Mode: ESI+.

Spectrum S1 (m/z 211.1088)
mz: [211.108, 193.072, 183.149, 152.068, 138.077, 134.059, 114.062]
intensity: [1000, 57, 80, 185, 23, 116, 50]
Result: Tentative composition C10H15N2O3+. RT 0.7 min.

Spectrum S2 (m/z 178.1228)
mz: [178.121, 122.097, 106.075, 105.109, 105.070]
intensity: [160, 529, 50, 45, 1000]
ann: ["precursor", "C8H12N+ from *NCCc1ccccc1", null, null, "C8H9+ from *CCc1ccccc1"]
Result: [M+H]+ of C11H15NO, probably N-Phenethylpropionamide, CCC(=O)NCCc1ccccc1. Confidence 0.76. RT 2.5 min.
Structure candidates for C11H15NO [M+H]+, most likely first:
- N-Phenethylpropionamide, CCC(=O)NCCc1ccccc1, p=0.76
- not listed, p=0.24

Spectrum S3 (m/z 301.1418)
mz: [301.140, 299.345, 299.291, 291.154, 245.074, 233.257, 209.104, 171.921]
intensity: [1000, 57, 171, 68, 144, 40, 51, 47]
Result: Tentative composition C16H22NaO4+. A better scan would help confirm this. RT 4.5 min.

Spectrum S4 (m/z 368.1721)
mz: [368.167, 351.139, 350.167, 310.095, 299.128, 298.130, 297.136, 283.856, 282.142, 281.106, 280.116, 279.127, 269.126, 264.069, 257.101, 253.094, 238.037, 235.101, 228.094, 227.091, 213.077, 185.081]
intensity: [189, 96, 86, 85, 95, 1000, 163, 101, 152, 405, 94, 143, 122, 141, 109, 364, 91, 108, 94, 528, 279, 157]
ann: ["precursor", null, null, "C15H12N5O3+ (C4H10 lost)", null, "C15H16N5O2+ (C4H6O lost)", null, null, null, null, null, null, "C14H15N5O+•", null, null, "C13H11N5O+•", null, null, null, "C12H11N4O+ (C7H11NO2 lost)", "C11H9N4O+ (C8H13NO2 lost)", "C10H9N4+ (C9H13NO3 lost)"]
Result: Tentative composition C19H22N5O3+. This ion alone may not settle the call. Confidence 0.68. RT 2.1 min.

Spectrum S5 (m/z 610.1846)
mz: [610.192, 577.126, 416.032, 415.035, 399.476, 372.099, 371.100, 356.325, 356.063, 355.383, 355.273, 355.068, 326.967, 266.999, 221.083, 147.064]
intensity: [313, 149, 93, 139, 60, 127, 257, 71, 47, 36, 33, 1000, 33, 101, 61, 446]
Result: Reads as siloxane background ion. A better scan would help confirm this. Confidence 0.93. RT 5.5 min.

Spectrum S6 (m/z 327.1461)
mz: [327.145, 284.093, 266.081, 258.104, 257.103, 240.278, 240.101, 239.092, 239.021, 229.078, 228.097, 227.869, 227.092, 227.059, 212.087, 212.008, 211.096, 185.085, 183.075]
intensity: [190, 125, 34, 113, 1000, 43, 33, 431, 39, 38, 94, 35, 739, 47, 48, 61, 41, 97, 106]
ann: ["precursor", null, null, null, "C13H13N4O2+ (C4H6O lost)", null, null, "C13H11N4O+ (C4H8O2 lost)", null, null, null, null, "C12H11N4O+ (C5H8O2 lost)", null, null, null, "C12H11N4+ (C5H8O3 lost)", null, null]
Result: Tentative composition C17H19N4O3+. Confidence 0.72. RT 2.0 min.
Structure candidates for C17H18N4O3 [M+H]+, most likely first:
- Neolymphostinol A, CC(C)C(=O)Nc1cc(=N)c2ncc3cc(C(=O)CCO)[nH]c1c32, p=0.13
- CCCC(=O)Nc1cc(N)c2c3c(cc(C(=O)CCO)nc13)C=N2, p=0.09
- not listed, p=0.78

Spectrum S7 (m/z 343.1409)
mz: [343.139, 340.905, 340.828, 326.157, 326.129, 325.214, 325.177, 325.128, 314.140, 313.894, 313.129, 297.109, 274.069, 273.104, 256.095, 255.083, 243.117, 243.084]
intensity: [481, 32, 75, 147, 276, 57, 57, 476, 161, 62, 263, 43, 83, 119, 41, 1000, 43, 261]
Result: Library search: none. No confident formula. Neutral losses: H2O to 325.128, CH2O to 313.129. RT 2.3 min.

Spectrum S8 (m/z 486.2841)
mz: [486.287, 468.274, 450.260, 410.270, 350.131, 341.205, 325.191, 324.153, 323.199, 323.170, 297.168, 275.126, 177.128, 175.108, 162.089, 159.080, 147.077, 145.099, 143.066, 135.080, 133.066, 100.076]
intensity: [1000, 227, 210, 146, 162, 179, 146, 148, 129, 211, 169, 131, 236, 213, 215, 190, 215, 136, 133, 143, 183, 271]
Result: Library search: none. Tentative formulas, best first: C26H41NNaO6+, score 0.17. Neutral losses: 2 H2O to 450.260. RT 2.4 min.

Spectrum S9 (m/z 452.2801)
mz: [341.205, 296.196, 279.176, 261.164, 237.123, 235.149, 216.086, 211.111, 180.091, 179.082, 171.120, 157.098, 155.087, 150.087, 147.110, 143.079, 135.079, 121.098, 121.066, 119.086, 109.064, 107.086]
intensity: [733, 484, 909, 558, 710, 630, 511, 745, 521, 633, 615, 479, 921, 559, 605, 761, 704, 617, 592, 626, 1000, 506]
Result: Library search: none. No confident formula. By mass alone: 119.086 C9H11+, 107.086 C8H11+. RT 2.8 min.

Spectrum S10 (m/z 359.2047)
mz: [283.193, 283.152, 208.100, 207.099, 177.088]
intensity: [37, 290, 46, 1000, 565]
ann: [null, "C11H19N6O3+ (C3H8O2 lost)", null, "C10H13N3O2+•", null]
Result: Composition C14H27N6O5+; not identified further. Confidence 0.97. RT 2.8 min.
Structure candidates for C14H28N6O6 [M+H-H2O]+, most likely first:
- COCN(CO)c1nc(N(COC)COC)nc(N(COC)COC)n1, p=0.30
- not listed, p=0.70

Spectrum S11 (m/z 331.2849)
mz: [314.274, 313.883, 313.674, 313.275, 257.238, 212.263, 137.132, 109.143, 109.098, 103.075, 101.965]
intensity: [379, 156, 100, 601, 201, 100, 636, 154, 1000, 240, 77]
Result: Composition C19H39O4+; not identified further. Much of the strong signal is not assigned to this ion. RT 5.2 min.

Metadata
Sample origin: Salinispora goodfellowii
Mass spectrometer: 6520 Quadrupole Time-of-Flight LC/MS
Time: day 12
Strain: CNY_666
Extract: ethyl acetate
Setting: isolation site: Madeira Islands
Medium: A1 medium
Study: Salinispora chemotyping project
